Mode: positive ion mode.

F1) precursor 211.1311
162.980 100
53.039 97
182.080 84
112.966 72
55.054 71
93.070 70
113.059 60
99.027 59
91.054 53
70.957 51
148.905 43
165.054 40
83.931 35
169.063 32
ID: Small ions: 93.070 C7H9+, 91.054 C7H7+, 55.054 C4H7+, 53.039 C4H5+. Commonly read as 91.054 (benzyl or tropylium), though other structures fit.

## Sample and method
Species: Homo sapiens
Acquired on: 6545 Q-TOF LC/MS
Study design: The study tests how chromatographic conditions affect compound identification in untargeted metabolomics of human samples. HILIC and reversed-phase LC were compared while varying injection volume, sample dilution, gradient length and iterative acquisition.
Project: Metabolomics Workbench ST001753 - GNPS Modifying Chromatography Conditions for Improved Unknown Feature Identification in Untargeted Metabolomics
